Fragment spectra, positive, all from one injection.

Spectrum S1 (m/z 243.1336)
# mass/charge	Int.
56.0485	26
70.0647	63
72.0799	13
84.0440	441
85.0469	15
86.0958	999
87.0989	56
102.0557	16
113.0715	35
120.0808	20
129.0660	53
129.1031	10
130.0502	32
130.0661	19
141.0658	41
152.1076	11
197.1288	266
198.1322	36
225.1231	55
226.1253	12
Ion C11H19N2O4+, likely [M+H]+ of C11H18N2O4; structure open. Class: Carboxylic acids and derivatives. RT 7.1 min.
Possible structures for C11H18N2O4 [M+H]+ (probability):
- 0.07 3-(5-butan-2-yl-3,6-dioxopiperazin-2-yl)propanoic acid, CCC(C)C1NC(=O)C(CCC(=O)O)NC1=O
- 0.06 PyroglutamylIsoleucine, CCC(C)C(NC(=O)C1CCC(=O)N1)C(=O)O
- 0.05 Pyroglutamylleucine, CC(C)CC(NC(=O)C1CCC(=O)N1)C(=O)O
- 0.82 none of these
Annotated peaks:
- 225.1231 C11H17N2O3+ (H2O lost)
- 197.1288 C10H17N2O2+ (CH2O2 lost)
- 141.0658 C6H9N2O2+
- 129.0660 C5H9N2O2+
- 86.0958 C5H12N+
- 84.0440 C4H6NO+
- 70.0647 C4H8N+

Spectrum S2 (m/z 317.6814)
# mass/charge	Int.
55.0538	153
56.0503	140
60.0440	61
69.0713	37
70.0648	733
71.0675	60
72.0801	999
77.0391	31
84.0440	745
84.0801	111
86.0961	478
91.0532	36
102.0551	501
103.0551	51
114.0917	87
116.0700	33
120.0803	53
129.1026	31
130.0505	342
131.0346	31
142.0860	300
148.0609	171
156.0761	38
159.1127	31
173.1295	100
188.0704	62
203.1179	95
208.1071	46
Low-mass fragments fit 114.0917 C6H12NO+, 102.0551 C4H8NO2+, 86.0961 C5H12N+, 84.0440 C4H6NO+, 70.0648 C4H8N+, 60.0440 C2H6NO+, 55.0538 C4H7+. No formula scored well. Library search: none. RT 7.1 min.

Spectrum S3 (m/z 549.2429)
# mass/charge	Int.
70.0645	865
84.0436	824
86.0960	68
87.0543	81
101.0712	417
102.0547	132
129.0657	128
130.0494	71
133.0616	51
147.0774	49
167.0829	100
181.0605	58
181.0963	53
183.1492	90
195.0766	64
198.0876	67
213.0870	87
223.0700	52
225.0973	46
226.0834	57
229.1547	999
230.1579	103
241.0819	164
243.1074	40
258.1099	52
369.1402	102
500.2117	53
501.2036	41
Low-mass fragments fit 130.0494 C5H8NO3+, 129.0657 C5H9N2O2+, 102.0547 C4H8NO2+, 101.0712 C4H9N2O+, 86.0960 C5H12N+. No formula scored well. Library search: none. RT 7.3 min.

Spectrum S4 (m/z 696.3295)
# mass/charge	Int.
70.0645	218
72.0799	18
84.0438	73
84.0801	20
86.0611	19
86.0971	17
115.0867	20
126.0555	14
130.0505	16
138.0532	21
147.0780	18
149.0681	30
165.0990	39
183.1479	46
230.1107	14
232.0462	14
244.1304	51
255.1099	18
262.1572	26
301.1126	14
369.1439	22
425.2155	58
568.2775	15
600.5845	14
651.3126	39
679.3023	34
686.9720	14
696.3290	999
Ion C32H47N7NaO9+, likely [M+Na]+ of C32H47N7O9; structure open. Class: Carboxylic acids and derivatives. Another ion of the same compound would help confirm this. RT 7.2 min.
Annotated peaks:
- 696.3290 C32H47N7NaO9+ precursor
- 651.3126 C31H44N6NaO8+ (CH3NO lost)
- 568.2775 C29H38N5O7+
- 301.1126 C9H18N4NaO6+
- 262.1572 C17H21NNa+
- 255.1099 C13H16N2NaO2+
- 230.1107 C7H17N3NaO4+
- 149.0681 C6H10N2NaO+
- 147.0780 C8H12NaO+
- 130.0505 C5H8NO3+
- 126.0555 C6H8NO2+
- 115.0867 C5H11N2O+
- 86.0971 C5H12N+
- 84.0801 C5H10N+
- 84.0438 C4H6NO+
- 72.0799 C4H10N+
- 70.0645 C4H8N+

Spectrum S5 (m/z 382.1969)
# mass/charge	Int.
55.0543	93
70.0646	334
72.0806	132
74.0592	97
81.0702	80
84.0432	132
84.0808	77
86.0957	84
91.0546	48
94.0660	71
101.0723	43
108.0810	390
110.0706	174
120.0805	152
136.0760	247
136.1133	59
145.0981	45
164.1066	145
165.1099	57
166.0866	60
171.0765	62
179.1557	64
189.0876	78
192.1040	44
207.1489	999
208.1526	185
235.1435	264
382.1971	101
Low-mass fragments fit 171.0765 C7H11N2O3+, 166.0866 C9H12NO2+, 136.0760 C8H10NO+, 120.0805 C8H10N+, 108.0810 C7H10N+, 84.0808 C5H10N+, 81.0702 C6H9+, 72.0806 C4H10N+, 70.0646 C4H8N+, 55.0543 C4H7+. No formula scored well. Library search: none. RT 6.7 min.

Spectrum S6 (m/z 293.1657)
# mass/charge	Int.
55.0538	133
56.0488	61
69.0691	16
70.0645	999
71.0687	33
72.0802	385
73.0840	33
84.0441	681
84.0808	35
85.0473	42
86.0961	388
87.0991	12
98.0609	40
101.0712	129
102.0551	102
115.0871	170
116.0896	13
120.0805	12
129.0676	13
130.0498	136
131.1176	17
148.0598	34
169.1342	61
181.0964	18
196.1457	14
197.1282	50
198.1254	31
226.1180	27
Low-mass fragments fit 169.1342 C9H17N2O+, 130.0498 C5H8NO3+, 115.0871 C5H11N2O+, 102.0551 C4H8NO2+, 101.0712 C4H9N2O+, 86.0961 C5H12N+, 84.0441 C4H6NO+, 72.0802 C4H10N+, 70.0645 C4H8N+, 55.0538 C4H7+. Formula candidates: C19H21N2O+, score 0.15. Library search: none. RT 7.4 min.

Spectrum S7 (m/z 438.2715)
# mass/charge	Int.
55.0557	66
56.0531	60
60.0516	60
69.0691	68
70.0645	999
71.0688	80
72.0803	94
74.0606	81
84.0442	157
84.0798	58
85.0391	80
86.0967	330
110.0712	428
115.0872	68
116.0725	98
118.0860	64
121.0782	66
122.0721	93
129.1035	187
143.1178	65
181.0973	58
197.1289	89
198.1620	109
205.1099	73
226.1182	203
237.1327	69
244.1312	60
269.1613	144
Ion C21H36N5O5+, likely [M+H]+ of C21H35N5O5; structure open. Class: Carboxylic acids and derivatives. This scan alone may not settle the call. RT 7.4 min.
Annotated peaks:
- 269.1613 C12H21N4O3+
- 226.1182 C10H16N3O3+
- 197.1289 C10H17N2O2+
- 181.0973 C9H13N2O2+
- 143.1178 C7H15N2O+
- 122.0721 C6H8N3+
- 118.0860 C5H12NO2+
- 115.0872 C5H11N2O+
- 110.0712 C5H8N3+
- 86.0967 C5H12N+
- 85.0391 C3H5N2O+
- 84.0798 C5H10N+
- 84.0442 C4H6NO+
- 74.0606 C3H8NO+
- 72.0803 C4H10N+
- 70.0645 C4H8N+
- 69.0691 C5H9+

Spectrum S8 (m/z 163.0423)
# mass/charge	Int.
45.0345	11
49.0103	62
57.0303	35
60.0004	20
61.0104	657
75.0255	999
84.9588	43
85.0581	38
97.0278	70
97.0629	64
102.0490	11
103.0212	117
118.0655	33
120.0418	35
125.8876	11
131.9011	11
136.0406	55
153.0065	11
[M+H]+ of C6H10O3S; best candidate, uncertain: 5-methylsulfanyl-3-oxopentanoic acid, CSCCC(=O)CC(=O)O. This scan alone may not settle the call. RT 6.6 min.
Possible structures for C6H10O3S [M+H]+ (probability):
- 0.51 5-methylsulfanyl-3-oxopentanoic acid, CSCCC(=O)CC(=O)O
- 0.12 1,2-dihydroxy-5-(methylthio)pent-1-en-3-one, CSCCC(=O)C(O)=CO
- 0.37 none of these
Annotated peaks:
- 103.0212 C4H7OS+ (C2H4O2 lost)
- 97.0278 C5H5O2+ (CH6OS lost)
- 75.0255 C3H7S+ (C3H4O3 lost)
- 61.0104 C2H5S+
- 49.0103 CH5S+

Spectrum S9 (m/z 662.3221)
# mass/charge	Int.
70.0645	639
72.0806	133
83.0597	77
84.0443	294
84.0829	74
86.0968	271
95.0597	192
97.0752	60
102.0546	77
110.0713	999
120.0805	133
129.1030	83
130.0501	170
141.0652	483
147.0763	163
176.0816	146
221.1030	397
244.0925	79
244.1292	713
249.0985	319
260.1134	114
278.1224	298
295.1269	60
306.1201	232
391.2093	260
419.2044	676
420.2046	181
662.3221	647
Tentative composition C29H44N9O9+. Class: Polypeptides. RT 6.7 min.
Annotated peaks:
- 662.3221 C29H44N9O9+ precursor
- 419.2044 C19H27N6O5+
- 391.2093 C18H27N6O4+
- 295.1269 C10H15N8O3+
- 249.0985 C11H13N4O3+
- 244.1292 C10H18N3O4+
- 244.0925 C9H14N3O5+
- 176.0816 C9H10N3O+
- 147.0763 C5H11N2O3+
- 141.0652 C6H9N2O2+
- 130.0501 C5H8NO3+
- 129.1030 C6H13N2O+
- 120.0805 C8H10N+
- 110.0713 C5H8N3+
- 102.0546 C4H8NO2+
- 97.0752 C5H9N2+
- 95.0597 C5H7N2+
- 86.0968 C5H12N+
- 84.0443 C4H6NO+
- 83.0597 C4H7N2+
- 72.0806 C4H10N+
- 70.0645 C4H8N+

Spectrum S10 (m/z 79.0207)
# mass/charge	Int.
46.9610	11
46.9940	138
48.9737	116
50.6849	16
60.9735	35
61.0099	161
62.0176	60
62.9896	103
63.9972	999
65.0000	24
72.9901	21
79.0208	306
Likely Dimethyl sulfoxide, C[S+](C)[O-] (C2H6OS, [M+H]+). RT 7.5 min.
Possible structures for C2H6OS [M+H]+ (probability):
- 0.78 Dimethyl sulfoxide, C[S+](C)[O-]
- 0.22 none of these
Annotated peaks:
- 79.0208 C2H7OS+ precursor
- 62.9896 CH3OS+ (CH4 lost)
- 61.0099 C2H5S+ (H2O lost)
- 48.9737 HOS+ (C2H6 lost)

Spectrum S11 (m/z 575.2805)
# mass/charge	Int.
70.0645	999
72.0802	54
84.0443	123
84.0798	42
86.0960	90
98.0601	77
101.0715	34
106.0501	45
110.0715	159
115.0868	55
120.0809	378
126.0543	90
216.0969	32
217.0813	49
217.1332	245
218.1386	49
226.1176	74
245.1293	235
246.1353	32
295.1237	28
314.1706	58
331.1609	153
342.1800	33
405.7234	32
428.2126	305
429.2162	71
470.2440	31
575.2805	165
Likely NC(=O)CCC(NC(=O)C1CCCN1C(=O)C1CCCN1C(=O)C(N)Cc1ccccc1)C(=O)NC(CO)C(=O)O or a close isomer (C27H38N6O8, [M+H]+). Class: Polypeptides. RT 6.7 min.
Possible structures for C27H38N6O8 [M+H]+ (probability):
- 0.71 NC(=O)CCC(NC(=O)C1CCCN1C(=O)C1CCCN1C(=O)C(N)Cc1ccccc1)C(=O)NC(CO)C(=O)O
- 0.29 none of these
Annotated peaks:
- 575.2805 C27H39N6O8+ precursor
- 428.2126 C18H30N5O7+
- 331.1609 C13H23N4O6+
- 314.1706 C14H24N3O5+
- 245.1293 C14H17N2O2+
- 217.1332 C13H17N2O+
- 217.0813 C8H13N2O5+
- 126.0543 C6H8NO2+
- 120.0809 C8H10N+
- 115.0868 C5H11N2O+
- 110.0715 C5H8N3+
- 106.0501 C3H8NO3+
- 98.0601 C5H8NO+
- 86.0960 C5H12N+
- 84.0798 C5H10N+
- 84.0443 C4H6NO+
- 72.0802 C4H10N+
- 70.0645 C4H8N+

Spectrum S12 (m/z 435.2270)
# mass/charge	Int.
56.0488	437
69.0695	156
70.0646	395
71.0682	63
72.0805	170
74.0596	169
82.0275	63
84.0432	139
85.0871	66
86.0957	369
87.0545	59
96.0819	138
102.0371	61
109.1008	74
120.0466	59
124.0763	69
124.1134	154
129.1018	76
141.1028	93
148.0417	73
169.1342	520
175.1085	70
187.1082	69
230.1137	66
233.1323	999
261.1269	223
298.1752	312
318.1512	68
Tentative composition C18H35N4O6S+. RT 7.3 min.
Annotated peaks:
- 298.1752 C14H24N3O4+
- 261.1269 C11H21N2O3S+
- 230.1137 C9H16N3O4+
- 187.1082 C8H15N2O3+
- 175.1085 C7H15N2O3+
- 169.1342 C9H17N2O+
- 141.1028 C7H13N2O+
- 129.1018 C6H13N2O+
- 124.0763 C7H10NO+
- 109.1008 C8H13+
- 102.0371 C4H8NS+
- 87.0545 C3H7N2O+
- 86.0957 C5H12N+
- 74.0596 C3H8NO+
- 72.0805 C4H10N+
- 70.0646 C4H8N+
- 69.0695 C5H9+
- 56.0488 C3H6N+

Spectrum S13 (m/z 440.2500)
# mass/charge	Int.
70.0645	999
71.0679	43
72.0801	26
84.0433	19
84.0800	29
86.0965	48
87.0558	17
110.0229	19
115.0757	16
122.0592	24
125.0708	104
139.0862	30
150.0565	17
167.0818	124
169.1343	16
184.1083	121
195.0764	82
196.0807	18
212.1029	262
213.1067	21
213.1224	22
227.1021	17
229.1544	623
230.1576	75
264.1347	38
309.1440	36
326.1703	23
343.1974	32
Ion C20H34N5O6+, likely [M+H]+ of C20H33N5O6; structure open. This scan alone may not settle the call. RT 6.8 min.
Annotated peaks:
- 229.1544 C11H21N2O3+
- 212.1029 C9H14N3O3+
- 195.0764 C9H11N2O3+
- 184.1083 C8H14N3O2+
- 167.0818 C8H11N2O2+
- 125.0708 C6H9N2O+
- 86.0965 C5H12N+
- 70.0645 C4H8N+

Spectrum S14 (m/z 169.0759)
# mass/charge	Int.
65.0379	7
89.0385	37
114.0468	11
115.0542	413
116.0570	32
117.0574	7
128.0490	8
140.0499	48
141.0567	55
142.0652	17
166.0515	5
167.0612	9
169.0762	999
[M+H]+ of C11H8N2; best candidate, uncertain: Norharman, c1ccc2c(c1)[nH]c1cnccc12. Class: Indoles and derivatives. RT 7.6 min.
Possible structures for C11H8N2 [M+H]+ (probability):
- 0.59 Norharman, c1ccc2c(c1)[nH]c1cnccc12
- 0.05 5-Carboline, c1ccc2c(c1)[nH]c1ccncc12
- 0.36 none of these
Annotated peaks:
- 169.0762 C11H9N2+ precursor
- 142.0652 C10H8N+ (HCN lost)
- 141.0567 C10H7N+•
- 140.0499 C10H6N+ (CH3N lost)
- 115.0542 C9H7+ (C2H2N2 lost)
- 89.0385 C7H5+ (C4H4N2 lost)

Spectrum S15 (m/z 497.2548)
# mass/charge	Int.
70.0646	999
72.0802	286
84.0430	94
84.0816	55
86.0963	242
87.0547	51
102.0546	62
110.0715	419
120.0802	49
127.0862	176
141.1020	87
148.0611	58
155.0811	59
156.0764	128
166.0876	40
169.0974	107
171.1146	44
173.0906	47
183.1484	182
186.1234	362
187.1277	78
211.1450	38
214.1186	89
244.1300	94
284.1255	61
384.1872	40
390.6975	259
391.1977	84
Low-mass fragments fit 169.0974 C8H13N2O2+, 156.0764 C6H10N3O2+, 141.1020 C7H13N2O+, 110.0715 C5H8N3+, 102.0546 C4H8NO2+, 87.0547 C3H7N2O+, 86.0963 C5H12N+, 72.0802 C4H10N+, 70.0646 C4H8N+. No formula scored well. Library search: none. RT 7.2 min.

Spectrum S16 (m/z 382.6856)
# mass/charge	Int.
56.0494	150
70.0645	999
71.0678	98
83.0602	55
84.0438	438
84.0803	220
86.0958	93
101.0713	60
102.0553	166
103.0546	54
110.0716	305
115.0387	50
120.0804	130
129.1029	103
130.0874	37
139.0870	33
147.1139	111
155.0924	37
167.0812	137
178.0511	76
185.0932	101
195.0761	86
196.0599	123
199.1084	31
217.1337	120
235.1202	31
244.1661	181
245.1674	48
Low-mass fragments fit 129.1029 C6H13N2O+, 120.0804 C8H10N+, 110.0716 C5H8N3+, 103.0546 C8H7+, 102.0553 C4H8NO2+, 101.0713 C4H9N2O+, 86.0958 C5H12N+, 84.0803 C5H10N+, 84.0438 C4H6NO+, 83.0602 C4H7N2+, 56.0494 C3H6N+. No formula scored well. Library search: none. RT 6.7 min.

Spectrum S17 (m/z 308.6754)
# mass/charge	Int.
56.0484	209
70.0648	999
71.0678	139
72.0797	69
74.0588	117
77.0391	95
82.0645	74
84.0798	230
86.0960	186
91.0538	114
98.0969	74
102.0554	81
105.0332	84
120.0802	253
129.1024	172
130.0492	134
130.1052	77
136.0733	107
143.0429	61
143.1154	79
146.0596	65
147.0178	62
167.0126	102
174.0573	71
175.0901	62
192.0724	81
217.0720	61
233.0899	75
Low-mass fragments fit 102.0554 C4H8NO2+, 98.0969 C6H12N+, 91.0538 C7H7+, 86.0960 C5H12N+, 82.0645 C5H8N+, 77.0391 C6H5+, 70.0648 C4H8N+. No formula scored well. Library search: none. RT 7.1 min.

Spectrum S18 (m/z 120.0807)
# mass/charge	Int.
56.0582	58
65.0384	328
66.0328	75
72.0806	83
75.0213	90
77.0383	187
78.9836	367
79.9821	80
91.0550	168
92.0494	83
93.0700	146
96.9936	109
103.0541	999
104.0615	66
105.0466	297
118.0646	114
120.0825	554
Neutral losses: NH3 to 103.0541, HCN to 93.0700. Low-mass fragments fit 118.0646 C8H8N+, 103.0541 C8H7+, 93.0700 C7H9+, 92.0494 C6H6N+, 77.0383 C6H5+, 65.0384 C5H5+. No formula scored well. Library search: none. RT 6.7 min.

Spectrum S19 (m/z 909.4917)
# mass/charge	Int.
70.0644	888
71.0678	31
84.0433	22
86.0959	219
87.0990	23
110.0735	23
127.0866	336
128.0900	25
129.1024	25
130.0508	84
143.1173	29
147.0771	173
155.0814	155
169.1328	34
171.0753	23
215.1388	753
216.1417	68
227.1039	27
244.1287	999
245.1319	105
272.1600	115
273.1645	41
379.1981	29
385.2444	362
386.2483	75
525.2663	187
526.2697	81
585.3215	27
Low-mass fragments fit 155.0814 C7H11N2O2+, 147.0771 C5H11N2O3+, 127.0866 C6H11N2O+, 86.0959 C5H12N+. No formula scored well. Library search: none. RT 7.4 min.

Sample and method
Organism or sample type: Pseudomonas aeruginosa
Instrument: timsTOF Pro
Strain: isolate MHH17546
Method: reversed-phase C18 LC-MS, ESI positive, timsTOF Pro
Medium: LB medium
Material: bacterial cell pellet
Time: grown to OD600 about 2
Extract: methanol
Data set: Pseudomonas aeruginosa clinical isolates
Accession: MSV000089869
